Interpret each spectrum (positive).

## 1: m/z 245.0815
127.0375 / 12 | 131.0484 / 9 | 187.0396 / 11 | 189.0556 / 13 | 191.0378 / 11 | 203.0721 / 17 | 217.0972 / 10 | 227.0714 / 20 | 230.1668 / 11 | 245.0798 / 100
Best ion formula, uncertain: C14H13O4+. It comes off at 3.8 min.

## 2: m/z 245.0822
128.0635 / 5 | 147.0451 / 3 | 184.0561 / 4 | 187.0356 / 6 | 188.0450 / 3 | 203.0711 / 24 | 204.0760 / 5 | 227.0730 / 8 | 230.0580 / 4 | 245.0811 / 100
Ion formula C14H13O4+; adduct and structure open. This scan alone may not settle the call. Confidence 0.97. It comes off at 3.8 min.
Possible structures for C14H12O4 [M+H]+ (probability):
  Suberenone, COc1cc2oc(=O)ccc2cc1C=CC(C)=O: 16%
  7-methoxy-8-[(E)-3-oxobut-1-enyl]chromen-2-one, COc1ccc2ccc(=O)oc2c1C=CC(C)=O: 8%
  something else: 76%
Peaks:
  m/z 245.0811 C14H13O4+ (precursor)
  m/z 227.0730 C14H11O3+
  m/z 203.0711 C12H11O3+
  m/z 147.0451 C9H7O2+

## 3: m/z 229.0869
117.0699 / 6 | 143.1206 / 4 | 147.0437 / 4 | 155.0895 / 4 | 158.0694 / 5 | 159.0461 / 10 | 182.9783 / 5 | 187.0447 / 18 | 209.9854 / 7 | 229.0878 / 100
Ion formula C14H13O3+; adduct and structure open. This scan alone may not settle the call. It comes off at 3.8 min.

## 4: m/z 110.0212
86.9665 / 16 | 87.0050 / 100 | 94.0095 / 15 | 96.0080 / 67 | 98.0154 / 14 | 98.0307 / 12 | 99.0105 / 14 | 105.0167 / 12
Reads as magnesium adduct ion (MgC2H4N3O+). Confidence 0.92. It comes off at 3.9 min.

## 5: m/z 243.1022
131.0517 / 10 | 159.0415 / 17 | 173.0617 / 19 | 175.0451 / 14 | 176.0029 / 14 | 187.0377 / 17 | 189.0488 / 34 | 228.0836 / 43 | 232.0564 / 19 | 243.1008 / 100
Ion formula C15H15O3+; adduct and structure open. This scan alone may not settle the call. Some main peaks are unassigned, so the spectrum may be mixed. It comes off at 3.9 min.

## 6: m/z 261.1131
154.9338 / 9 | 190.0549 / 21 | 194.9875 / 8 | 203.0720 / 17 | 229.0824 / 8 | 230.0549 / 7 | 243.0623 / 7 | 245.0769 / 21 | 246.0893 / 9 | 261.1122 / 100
Ion formula C15H17O4+; adduct and structure open. This scan alone may not settle the call. It comes off at 3.9 min.

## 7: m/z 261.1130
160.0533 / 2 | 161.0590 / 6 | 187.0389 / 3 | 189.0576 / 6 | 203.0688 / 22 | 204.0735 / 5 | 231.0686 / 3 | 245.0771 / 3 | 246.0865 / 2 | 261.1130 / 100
Ion formula C15H17O4+; adduct and structure open. This scan alone may not settle the call. It comes off at 3.9 min.

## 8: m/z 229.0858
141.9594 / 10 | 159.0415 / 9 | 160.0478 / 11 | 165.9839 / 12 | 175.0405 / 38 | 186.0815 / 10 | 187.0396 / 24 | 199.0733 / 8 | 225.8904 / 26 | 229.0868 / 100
Best ion formula, uncertain: C14H13O3+. It comes off at 4.0 min.

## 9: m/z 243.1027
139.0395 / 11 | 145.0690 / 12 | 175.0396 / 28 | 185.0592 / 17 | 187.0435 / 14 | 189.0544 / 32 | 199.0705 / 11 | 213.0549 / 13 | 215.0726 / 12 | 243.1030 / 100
Likely formula C15H14O3 ([M+H]+, ion C15H15O3+). Confidence 0.72. It comes off at 4.0 min.
Possible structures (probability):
  Micromarin F, COc1ccc2ccc(=O)oc2c1CC=C(C)CO as [M+H-H2O]+: 9%
  Auraptenol, C=C(C)C(O)Cc1c(OC)ccc2ccc(=O)oc12 as [M+H-H2O]+: 4%
  7-methoxy-8-[(1Z,3E)-penta-1,3-dienyl]chromen-2-one, CC=CC=Cc1c(OC)ccc2ccc(=O)oc12 as [M+H]+: 3%
  something else: 84%
Peaks:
  m/z 243.1030 C15H15O3+ (precursor)
  m/z 215.0726 C13H11O3+
  m/z 213.0549 C13H9O3+
  m/z 189.0544 C11H9O3+
  m/z 185.0592 C12H9O2+
  m/z 175.0396 C10H7O3+
  m/z 139.0395 C7H7O3+

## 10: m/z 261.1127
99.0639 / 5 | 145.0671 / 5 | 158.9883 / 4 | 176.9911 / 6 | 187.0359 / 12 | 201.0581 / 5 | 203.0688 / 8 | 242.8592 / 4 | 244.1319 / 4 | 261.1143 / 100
Ion formula C15H17O4+; adduct and structure open. This scan alone may not settle the call. It comes off at 4.0 min.

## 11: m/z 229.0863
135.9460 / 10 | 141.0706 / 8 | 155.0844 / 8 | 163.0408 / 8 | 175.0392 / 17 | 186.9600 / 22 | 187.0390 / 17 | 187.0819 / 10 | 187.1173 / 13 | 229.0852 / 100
Best ion formula, uncertain: C14H13O3+. It comes off at 4.4 min.

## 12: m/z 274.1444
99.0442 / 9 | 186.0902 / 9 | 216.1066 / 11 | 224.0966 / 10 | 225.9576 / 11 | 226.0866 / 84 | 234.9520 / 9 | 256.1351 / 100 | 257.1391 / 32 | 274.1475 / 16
Likely formula C16H19NO3 ([M+H]+, ion C16H20NO3+). Confidence 0.82. It comes off at 4.4 min.
Peaks:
  m/z 274.1475 C16H20NO3+ (precursor)
  m/z 256.1351 C16H18NO2+
  m/z 226.0866 C14H12NO2+
  m/z 99.0442 C5H7O2+

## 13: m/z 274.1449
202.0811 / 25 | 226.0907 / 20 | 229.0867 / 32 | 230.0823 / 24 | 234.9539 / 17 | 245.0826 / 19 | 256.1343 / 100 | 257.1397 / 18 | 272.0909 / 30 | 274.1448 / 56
Likely formula C16H19NO3 ([M+H]+, ion C16H20NO3+). This scan alone may not settle the call. Confidence 0.76. It comes off at 4.5 min.
Peaks:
  m/z 274.1448 C16H20NO3+ (precursor)
  m/z 256.1343 C16H18NO2+
  m/z 230.0823 C13H12NO3+
  m/z 229.0867 C14H13O3+

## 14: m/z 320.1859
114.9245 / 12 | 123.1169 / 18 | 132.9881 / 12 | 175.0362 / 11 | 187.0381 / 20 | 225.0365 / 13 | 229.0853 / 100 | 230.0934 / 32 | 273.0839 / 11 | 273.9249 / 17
Best ion formula, uncertain: C18H26NO4+. This scan alone may not settle the call. Some main peaks are unassigned, so the spectrum may be mixed. It comes off at 4.5 min.

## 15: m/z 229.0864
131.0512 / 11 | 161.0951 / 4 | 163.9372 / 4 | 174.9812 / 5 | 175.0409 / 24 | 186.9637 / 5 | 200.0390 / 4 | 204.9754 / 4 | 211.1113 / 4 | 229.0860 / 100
Likely formula C14H12O3 ([M+H]+, ion C14H13O3+). It comes off at 4.6 min.

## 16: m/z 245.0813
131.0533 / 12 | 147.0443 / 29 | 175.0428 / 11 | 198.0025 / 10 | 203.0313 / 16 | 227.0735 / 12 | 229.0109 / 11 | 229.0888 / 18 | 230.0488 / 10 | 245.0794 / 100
Best ion formula, uncertain: C14H13O4+. It comes off at 4.6 min.

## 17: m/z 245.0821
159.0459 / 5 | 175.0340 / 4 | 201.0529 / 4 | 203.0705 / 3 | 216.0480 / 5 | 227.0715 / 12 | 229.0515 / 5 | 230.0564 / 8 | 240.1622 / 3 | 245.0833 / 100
Likely formula C14H12O4 ([M+H]+, ion C14H13O4+). It comes off at 4.7 min.

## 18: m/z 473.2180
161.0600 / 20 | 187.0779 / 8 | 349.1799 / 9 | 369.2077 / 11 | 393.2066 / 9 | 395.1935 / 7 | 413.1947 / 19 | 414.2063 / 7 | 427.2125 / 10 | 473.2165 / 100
Best ion formula, uncertain: C26H33O8+. Confidence 0.73. It comes off at 4.7 min.
Possible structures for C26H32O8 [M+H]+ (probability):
  CC1(C)OC2CC(=O)OCC23C1CC(O)C1(C)C3CCC2(C)C(c3ccoc3)OC(=O)C3OC321: 10%
  berkeleyacetal A, COC(=O)C12C(=O)C(C)OC3OC(=O)C(C)(CC4C(C)=C5CC(=O)OC(C)(C)C5=CCC41C)C32: 7%
  something else: 83%
Peaks:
  m/z 473.2165 C26H33O8+ (precursor)
  m/z 427.2125 C25H31O6+
  m/z 413.1947 C24H29O6+
  m/z 393.2066 C25H29O4+
  m/z 369.2077 C23H29O4+
  m/z 349.1799 C23H25O3+
  m/z 161.0600 C10H9O2+

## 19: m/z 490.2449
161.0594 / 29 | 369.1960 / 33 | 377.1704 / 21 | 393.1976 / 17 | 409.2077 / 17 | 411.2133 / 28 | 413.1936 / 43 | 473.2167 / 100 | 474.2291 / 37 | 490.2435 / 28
Best ion formula, uncertain: C26H36NO8+. This scan alone may not settle the call. Confidence 0.80. It comes off at 4.7 min.
Peaks:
  m/z 490.2435 C26H36NO8+ (precursor)
  m/z 473.2167 C26H33O8+
  m/z 161.0594 C10H9O2+

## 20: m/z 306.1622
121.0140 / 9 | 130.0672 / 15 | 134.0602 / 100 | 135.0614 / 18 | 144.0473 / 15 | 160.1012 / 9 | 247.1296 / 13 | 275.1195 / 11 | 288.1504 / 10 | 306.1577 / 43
Likely formula C19H19N3O ([M+H]+, ion C19H20N3O+). This scan alone may not settle the call. Confidence 0.72. It comes off at 4.8 min.
Possible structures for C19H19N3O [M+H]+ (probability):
  Goshuyuamide I, CNc1ccccc1C(=O)N1CCc2c([nH]c3ccccc23)C1: 15%
  CN1c2ccccc2C(=O)N2CCC3c4ccccc4NC3C21: 4%
  something else: 81%
Peaks:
  m/z 306.1577 C19H20N3O+ (precursor)
  m/z 288.1504 C19H18N3+
  m/z 275.1195 C18H15N2O+
  m/z 134.0602 C8H8NO+

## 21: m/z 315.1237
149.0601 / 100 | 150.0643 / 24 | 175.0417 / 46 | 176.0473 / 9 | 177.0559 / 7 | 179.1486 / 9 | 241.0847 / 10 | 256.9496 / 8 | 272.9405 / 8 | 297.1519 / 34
Best ion formula, uncertain: C18H19O5+. This scan alone may not settle the call. It comes off at 4.8 min.

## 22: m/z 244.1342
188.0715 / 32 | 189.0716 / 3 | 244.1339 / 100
Best ion formula, uncertain: C15H18NO2+. Confidence 0.71. It comes off at 4.9 min.
Possible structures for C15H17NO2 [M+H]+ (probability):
  4-hydroxy-1-methyl-3-(3-methylbut-3-enyl)quinolin-2-one, C=C(C)CCc1c(O)c2ccccc2n(C)c1=O: 14%
  something else: 86%
Peaks:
  m/z 244.1339 C15H18NO2+ (precursor)
  m/z 188.0715 C11H10NO2+

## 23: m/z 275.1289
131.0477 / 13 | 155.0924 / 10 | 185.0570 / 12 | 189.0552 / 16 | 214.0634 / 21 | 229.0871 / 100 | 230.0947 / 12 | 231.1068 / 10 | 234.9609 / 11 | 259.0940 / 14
Likely formula C16H18O4 ([M+H]+, ion C16H19O4+). Confidence 0.71. It comes off at 4.9 min.
Peaks:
  m/z 229.0871 C14H13O3+
  m/z 189.0552 C11H9O3+

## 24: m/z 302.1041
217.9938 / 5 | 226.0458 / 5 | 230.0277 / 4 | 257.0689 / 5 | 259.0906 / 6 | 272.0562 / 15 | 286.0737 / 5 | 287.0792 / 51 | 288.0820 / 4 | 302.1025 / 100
Best ion formula, uncertain: C16H16NO5+. Confidence 0.69. It comes off at 5.0 min.
Possible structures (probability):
  biochanin A, COc1ccc(-c2coc3cc(O)cc(O)c3c2=O)cc1 as [M+NH4]+: 7%
  1,5-dihydroxy-2,3-dimethoxy-10-methyl-9-acridone, COc1cc2c(c(O)c1OC)c(=O)c1cccc(O)c1n2C as [M+H]+: 4%
  something else: 89%
Peaks:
  m/z 302.1025 C16H16NO5+ (precursor)
  m/z 286.0737 C15H12NO5+
  m/z 272.0562 C14H10NO5+

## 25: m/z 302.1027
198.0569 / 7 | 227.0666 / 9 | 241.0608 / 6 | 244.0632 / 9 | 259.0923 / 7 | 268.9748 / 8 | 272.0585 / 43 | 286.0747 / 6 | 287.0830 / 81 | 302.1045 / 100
Likely formula C16H15NO5 ([M+H]+, ion C16H16NO5+). It comes off at 5.0 min.

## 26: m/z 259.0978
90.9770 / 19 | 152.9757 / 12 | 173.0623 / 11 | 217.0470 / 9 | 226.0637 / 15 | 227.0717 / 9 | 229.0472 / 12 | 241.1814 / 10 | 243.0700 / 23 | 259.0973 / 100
Likely formula C15H14O4 ([M+H]+, ion C15H15O4+). It comes off at 5.1 min.

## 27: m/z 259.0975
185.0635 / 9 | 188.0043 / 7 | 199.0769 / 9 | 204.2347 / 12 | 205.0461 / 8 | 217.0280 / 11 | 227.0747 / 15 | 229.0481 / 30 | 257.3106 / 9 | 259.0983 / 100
Best ion formula, uncertain: C15H15O4+. It comes off at 5.1 min.

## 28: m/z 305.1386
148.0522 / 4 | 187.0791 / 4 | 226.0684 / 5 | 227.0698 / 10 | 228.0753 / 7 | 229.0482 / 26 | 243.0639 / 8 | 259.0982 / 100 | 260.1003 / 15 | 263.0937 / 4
Likely formula C17H20O5 ([M+H]+, ion C17H21O5+). Confidence 0.84. It comes off at 5.2 min.
Peaks:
  m/z 259.0982 C15H15O4+
  m/z 227.0698 C14H11O3+

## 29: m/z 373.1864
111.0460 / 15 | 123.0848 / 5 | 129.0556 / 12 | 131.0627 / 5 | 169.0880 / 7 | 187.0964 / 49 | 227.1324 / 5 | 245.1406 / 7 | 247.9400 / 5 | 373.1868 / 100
Ion formula C18H29O8+; adduct and structure open. This scan alone may not settle the call. Confidence 0.94. It comes off at 5.3 min.
Peaks:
  m/z 373.1868 C18H29O8+ (precursor)
  m/z 245.1406 C12H21O5+
  m/z 187.0964 C9H15O4+
  m/z 169.0880 C9H13O3+
  m/z 129.0556 C6H9O3+

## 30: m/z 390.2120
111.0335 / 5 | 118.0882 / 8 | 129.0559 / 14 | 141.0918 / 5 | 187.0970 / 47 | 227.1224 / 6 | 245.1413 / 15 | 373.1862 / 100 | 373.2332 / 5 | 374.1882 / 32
Best ion formula, uncertain: C19H28N5O4+. This scan alone may not settle the call. Confidence 0.79. It comes off at 5.3 min.
Peaks:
  m/z 373.1862 C19H25N4O4+
  m/z 245.1413 C13H17N4O+
  m/z 141.0918 C8H13O2+
  m/z 129.0559 C6H9O3+

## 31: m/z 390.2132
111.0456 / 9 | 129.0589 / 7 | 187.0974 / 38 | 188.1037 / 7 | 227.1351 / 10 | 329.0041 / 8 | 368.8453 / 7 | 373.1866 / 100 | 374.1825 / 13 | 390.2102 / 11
Best ion formula, uncertain: C19H28N5O4+. Confidence 0.64. It comes off at 5.3 min.
Peaks:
  m/z 374.1825 C18H24N5O4+
  m/z 373.1866 C19H25N4O4+
  m/z 111.0456 C6H7O2+

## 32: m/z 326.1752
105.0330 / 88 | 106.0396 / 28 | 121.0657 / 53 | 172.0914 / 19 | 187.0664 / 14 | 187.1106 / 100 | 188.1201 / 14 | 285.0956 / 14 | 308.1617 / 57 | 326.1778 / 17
Best ion formula, uncertain: C20H24NO3+. This scan alone may not settle the call. It comes off at 5.3 min.

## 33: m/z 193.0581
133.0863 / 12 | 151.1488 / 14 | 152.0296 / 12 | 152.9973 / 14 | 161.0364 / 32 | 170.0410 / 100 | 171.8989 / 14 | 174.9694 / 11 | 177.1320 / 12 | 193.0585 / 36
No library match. No confident formula. It comes off at 5.4 min.

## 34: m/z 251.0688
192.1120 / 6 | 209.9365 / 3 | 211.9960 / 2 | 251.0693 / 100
Best ion formula, uncertain: C14H12NaO3+. This scan alone may not settle the call. It comes off at 5.4 min.

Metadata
Organism: Citrus sinensis
Instrument: maXis 4G
Preparation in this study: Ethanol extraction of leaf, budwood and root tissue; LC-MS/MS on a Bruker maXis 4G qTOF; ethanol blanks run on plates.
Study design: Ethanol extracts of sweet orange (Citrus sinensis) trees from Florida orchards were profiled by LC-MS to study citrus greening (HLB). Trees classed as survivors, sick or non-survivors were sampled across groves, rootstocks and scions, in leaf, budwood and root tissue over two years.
Disease rating: 4
Genotype: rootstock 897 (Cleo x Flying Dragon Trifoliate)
Material: Roots
Health: Sick
Strain: Ruby Red scion
Extract: ethanol
Setting: orchard grove
Project: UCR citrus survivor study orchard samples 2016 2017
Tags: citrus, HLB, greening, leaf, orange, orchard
